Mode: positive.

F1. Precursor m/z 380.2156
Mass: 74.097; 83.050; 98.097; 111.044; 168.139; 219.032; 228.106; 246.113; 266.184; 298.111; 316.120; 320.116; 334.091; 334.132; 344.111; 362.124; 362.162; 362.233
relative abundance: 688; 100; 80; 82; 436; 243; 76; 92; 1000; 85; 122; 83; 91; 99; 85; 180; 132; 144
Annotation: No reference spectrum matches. No confident formula. Low-mass fragments fit 168.139 C10H18NO+, 98.097 C6H12N+, 83.050 C5H7O+, 74.097 C4H12N+. Retention time: 180 s.

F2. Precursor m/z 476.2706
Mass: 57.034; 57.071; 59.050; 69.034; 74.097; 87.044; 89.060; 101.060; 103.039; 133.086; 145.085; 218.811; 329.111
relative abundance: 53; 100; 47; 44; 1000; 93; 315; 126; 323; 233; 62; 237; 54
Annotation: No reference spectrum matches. Tentative formulas, best first: C19H42NO12+ (58% of fragment height). Low-mass fragments fit 103.039 C4H7O3+, 101.060 C5H9O2+, 89.060 C4H9O2+, 87.044 C4H7O2+, 74.097 C4H12N+. Often a marker: 89.060 (polyethylene glycol unit); isomers are possible. Retention time: 179 s.

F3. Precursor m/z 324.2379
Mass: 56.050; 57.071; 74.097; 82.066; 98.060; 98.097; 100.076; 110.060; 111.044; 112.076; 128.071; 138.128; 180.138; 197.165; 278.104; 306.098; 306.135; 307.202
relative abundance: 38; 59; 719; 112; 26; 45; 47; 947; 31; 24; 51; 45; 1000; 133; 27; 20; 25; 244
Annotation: Tentative composition C15H34NO6+. Estimated probability 0.53. Retention time: 181 s.
Fragment ions: 138.128: C9H16N+; 128.071: C6H10NO2+; 110.060: C6H8NO+; 100.076: C5H10NO+; 98.097: C6H12N+; 82.066: C5H8N+; 74.097: C4H12N+; 57.071: C4H9+

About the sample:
Source given for the study: environmental samples
Acquired on: Q Exactive
Study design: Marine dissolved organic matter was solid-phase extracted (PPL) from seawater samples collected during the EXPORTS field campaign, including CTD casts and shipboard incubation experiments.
Run details: method: LC-MS/MS positive mode, Q Exactive; setting: shipboard incubation experiment; material: seawater dissolved organic matter (PPL extract)
Title: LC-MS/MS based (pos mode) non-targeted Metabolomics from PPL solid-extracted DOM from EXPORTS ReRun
Tags: dom, EXPORTS, Marine Metabolomics
MassIVE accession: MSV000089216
